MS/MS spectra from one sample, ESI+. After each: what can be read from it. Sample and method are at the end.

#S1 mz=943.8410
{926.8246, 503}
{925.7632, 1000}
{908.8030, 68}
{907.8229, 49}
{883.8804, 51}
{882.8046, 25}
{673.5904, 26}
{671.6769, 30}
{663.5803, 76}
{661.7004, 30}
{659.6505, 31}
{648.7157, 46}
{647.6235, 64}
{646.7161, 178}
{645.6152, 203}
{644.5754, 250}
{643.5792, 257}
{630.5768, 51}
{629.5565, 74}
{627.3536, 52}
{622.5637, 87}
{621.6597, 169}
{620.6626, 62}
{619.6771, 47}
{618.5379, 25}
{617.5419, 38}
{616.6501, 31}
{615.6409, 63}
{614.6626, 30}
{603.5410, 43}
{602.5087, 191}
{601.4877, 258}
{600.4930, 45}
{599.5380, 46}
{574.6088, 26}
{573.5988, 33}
Best ion formula, uncertain: C59H111N2O6+. Another ion of the same compound would help confirm this. Observed at 28.2 min.

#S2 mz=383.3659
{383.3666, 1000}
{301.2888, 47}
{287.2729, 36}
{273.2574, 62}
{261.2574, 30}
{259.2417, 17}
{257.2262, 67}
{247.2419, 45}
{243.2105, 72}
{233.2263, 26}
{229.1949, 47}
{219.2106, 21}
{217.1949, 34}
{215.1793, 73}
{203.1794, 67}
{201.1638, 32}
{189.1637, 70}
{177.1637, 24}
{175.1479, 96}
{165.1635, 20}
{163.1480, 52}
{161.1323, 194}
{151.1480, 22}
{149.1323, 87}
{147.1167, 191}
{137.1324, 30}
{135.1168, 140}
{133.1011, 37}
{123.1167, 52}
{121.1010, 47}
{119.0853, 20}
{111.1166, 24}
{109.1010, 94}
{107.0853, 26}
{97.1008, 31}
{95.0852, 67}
Composition C28H47+; not identified further. Class: Steroids and steroid derivatives. (p = 1.00). Observed at 28.5 min.
Peaks: 95.0852 C7H11+ | 97.1008 C7H13+ | 107.0853 C8H11+ | 109.1010 C8H13+ | 111.1166 C8H15+ | 119.0853 C9H11+ | 121.1010 C9H13+ | 123.1167 C9H15+ | 133.1011 C10H13+ | 135.1168 C10H15+ | 137.1324 C10H17+ | 147.1167 C11H15+ | 149.1323 C11H17+ | 151.1480 C11H19+ | 161.1323 C12H17+ | 163.1480 C12H19+ | 165.1635 C12H21+ | 175.1479 C13H19+ | 177.1637 C13H21+ | 189.1637 C14H21+ | 201.1638 C15H21+ | 203.1794 C15H23+ | 215.1793 C16H23+ | 217.1949 C16H25+ | 219.2106 C16H27+ | 229.1949 C17H25+ | 233.2263 C17H29+ | 243.2105 C18H27+ | 247.2419 C18H31+ | 257.2262 C19H29+ | 259.2417 C19H31+ | 261.2574 C19H33+ | 273.2574 C20H33+ | 287.2729 C21H35+ | 301.2888 C22H37+ | 383.3666 C28H47+ precursor
Candidates, with the chance of each: Campesterol, CC(C)C(C)CCC(C)C1CCC2C3CC=C4CC(O)CCC4(C)C3CCC12C as [M+H-H2O]+, p=0.30 | 6alpha-hydroxycampestanol, CC(C)C(C)CCC(C)C1CCC2C3CC(O)C4CC(O)CCC4(C)C3CCC12C as [M+H-2H2O]+, p=0.04 | something else, p=0.66

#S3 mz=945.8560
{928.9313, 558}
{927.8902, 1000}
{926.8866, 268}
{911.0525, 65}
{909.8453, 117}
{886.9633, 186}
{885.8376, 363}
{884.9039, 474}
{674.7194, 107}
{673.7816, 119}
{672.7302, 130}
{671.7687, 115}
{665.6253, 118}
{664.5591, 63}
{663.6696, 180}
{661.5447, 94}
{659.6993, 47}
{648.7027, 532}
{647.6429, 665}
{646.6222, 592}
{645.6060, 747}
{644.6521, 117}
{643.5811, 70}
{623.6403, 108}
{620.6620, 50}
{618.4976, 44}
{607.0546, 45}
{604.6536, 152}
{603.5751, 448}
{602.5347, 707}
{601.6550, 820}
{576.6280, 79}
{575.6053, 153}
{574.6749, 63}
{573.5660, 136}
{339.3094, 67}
Best ion formula, uncertain: C59H113N2O6+. Another ion of the same compound would help confirm this. Observed at 28.6 min.

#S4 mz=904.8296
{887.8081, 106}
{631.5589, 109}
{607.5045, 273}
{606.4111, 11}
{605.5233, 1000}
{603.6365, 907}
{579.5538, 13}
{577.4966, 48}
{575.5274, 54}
Best ion formula, uncertain: C57H110NO6+. This scan alone may not settle the call. Much of the strong signal is not assigned to this ion. Observed at 28.7 min.

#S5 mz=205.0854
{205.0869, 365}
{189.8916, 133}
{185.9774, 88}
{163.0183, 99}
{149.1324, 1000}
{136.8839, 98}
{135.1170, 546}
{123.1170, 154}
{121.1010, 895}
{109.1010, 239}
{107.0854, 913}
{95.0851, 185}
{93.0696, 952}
Composition C12H13O3+; not identified further. (p = 0.97). Observed at 28.5 min.
Peaks: 93.0696 C7H9+ | 107.0854 C8H11+ | 121.1010 C9H13+ | 205.0869 C12H13O3+ precursor

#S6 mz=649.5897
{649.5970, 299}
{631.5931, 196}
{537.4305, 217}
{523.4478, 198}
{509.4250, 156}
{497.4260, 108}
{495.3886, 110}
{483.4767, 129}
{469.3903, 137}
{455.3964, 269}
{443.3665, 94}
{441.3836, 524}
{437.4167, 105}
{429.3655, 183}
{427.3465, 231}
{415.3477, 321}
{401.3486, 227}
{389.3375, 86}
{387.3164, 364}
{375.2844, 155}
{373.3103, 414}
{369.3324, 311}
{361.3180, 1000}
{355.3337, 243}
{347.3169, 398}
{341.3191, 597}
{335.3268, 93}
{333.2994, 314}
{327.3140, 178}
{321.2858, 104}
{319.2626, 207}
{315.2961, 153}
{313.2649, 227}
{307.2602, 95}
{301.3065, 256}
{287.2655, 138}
Best ion formula, uncertain: C45H77O2+. This scan alone may not settle the call. Much of the strong signal is not assigned to this ion. Observed at 28.4 min.

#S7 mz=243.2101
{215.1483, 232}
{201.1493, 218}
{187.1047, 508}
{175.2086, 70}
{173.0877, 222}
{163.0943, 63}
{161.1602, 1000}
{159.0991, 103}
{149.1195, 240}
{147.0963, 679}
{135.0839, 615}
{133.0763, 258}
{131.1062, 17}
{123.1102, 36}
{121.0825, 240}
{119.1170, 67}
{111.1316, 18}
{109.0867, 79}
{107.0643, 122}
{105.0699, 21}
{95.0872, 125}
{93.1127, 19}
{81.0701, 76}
Composition C18H27+; not identified further. This scan alone may not settle the call. Much of the strong signal is not assigned to this ion. Observed at 28.3 min.

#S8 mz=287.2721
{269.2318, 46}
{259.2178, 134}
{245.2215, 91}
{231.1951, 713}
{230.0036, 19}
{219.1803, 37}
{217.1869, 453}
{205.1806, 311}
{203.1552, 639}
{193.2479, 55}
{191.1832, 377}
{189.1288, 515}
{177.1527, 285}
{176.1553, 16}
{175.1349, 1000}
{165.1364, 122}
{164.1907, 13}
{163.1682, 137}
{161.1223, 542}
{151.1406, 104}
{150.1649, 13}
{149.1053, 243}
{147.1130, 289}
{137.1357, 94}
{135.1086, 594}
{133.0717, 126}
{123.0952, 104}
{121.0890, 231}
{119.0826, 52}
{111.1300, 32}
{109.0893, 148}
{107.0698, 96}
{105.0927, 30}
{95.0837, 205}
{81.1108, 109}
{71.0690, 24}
Composition C21H35+; not identified further. This scan alone may not settle the call. Much of the strong signal is not assigned to this ion. Observed at 28.4 min.

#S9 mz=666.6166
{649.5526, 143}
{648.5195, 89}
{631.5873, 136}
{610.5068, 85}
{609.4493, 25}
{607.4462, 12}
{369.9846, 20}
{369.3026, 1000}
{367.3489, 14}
Composition C45H80NO2+; not identified further. This scan alone may not settle the call. (p = 0.97). Observed at 28.6 min.
Peaks: 369.3026 C25H39NO+•

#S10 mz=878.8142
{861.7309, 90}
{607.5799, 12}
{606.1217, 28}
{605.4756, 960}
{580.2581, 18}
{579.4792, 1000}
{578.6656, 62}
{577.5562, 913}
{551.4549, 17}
Best ion formula, uncertain: C55H108NO6+. This scan alone may not settle the call. Much of the strong signal is not assigned to this ion. Observed at 28.7 min.

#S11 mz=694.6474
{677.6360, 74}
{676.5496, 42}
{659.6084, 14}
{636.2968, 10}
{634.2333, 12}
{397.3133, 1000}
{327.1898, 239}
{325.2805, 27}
Best ion formula, uncertain: C47H84NO2+. This scan alone may not settle the call. Observed at 28.8 min.

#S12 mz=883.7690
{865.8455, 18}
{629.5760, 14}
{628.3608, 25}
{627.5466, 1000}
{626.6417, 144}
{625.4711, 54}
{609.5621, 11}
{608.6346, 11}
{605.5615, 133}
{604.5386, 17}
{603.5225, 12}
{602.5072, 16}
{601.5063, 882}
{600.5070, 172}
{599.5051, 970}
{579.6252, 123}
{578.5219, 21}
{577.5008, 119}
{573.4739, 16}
Composition C55H104NaO6+; not identified further. This scan alone may not settle the call. Observed at 28.7 min.

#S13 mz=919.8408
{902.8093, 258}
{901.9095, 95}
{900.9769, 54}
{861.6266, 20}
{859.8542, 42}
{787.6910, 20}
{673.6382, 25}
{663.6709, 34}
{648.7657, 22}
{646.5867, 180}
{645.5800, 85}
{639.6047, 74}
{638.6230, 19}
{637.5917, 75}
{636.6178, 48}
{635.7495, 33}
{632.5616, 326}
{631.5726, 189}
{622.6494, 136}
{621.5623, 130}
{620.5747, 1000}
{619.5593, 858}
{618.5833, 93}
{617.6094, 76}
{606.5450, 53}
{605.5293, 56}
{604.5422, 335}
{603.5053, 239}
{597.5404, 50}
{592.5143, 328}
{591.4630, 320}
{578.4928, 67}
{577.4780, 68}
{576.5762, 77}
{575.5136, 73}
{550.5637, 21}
Best ion formula, uncertain: C57H111N2O6+. This scan alone may not settle the call. (p = 0.78). Observed at 28.7 min.
Peaks: 575.5136 C36H67N2O3+ | 592.5143 C36H68N2O4+• | 604.5422 C39H72O4+• | 618.5833 C40H76NO3+ | 619.5593 C35H75N2O6+ | 622.6494 C41H84NO2+ | 632.5616 C40H74NO4+ | 639.6047 C39H79N2O4+ | 645.5800 C42H77O4+

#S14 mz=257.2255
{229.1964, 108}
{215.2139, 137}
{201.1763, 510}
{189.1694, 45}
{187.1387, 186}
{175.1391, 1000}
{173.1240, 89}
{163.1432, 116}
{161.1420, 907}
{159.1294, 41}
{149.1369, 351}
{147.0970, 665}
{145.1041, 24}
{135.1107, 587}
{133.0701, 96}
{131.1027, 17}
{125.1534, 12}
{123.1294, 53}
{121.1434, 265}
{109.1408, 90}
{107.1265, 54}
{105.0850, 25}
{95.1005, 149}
Composition C19H29+; not identified further. This scan alone may not settle the call. Much of the strong signal is not assigned to this ion. Observed at 28.3 min.

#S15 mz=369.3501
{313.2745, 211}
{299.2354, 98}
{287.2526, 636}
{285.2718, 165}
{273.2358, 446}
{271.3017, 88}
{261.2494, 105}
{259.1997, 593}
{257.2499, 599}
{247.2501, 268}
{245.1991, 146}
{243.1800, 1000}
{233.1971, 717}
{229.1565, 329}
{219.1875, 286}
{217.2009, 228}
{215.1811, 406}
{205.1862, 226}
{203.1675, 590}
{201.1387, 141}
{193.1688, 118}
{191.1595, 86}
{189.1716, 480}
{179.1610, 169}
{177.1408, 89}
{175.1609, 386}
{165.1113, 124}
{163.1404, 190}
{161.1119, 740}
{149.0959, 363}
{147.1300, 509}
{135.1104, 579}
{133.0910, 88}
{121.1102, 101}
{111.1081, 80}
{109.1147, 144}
Best ion formula, uncertain: C27H45+. This scan alone may not settle the call. Much of the strong signal is not assigned to this ion. Observed at 28.4 min.

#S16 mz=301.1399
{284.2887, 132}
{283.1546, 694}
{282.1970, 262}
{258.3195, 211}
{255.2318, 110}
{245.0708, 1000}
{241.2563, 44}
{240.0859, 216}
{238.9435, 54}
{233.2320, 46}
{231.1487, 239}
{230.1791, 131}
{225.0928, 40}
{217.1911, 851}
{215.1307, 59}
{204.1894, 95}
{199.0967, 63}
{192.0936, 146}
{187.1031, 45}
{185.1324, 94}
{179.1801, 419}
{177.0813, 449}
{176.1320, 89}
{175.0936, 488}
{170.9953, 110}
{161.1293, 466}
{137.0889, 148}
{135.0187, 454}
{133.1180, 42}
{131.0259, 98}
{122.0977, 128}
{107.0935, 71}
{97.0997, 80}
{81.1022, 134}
Best ion formula, uncertain: C16H22NaO4+. This scan alone may not settle the call. Observed at 28.6 min.

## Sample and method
Organism or sample type: Homo sapiens
Study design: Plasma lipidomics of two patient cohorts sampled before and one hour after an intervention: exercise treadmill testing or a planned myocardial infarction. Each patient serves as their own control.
Sample: method: LC-MS positive mode, Orbitrap Velos, CSH column; material: plasma; extract: modified Folch chloroform/methanol
Dataset: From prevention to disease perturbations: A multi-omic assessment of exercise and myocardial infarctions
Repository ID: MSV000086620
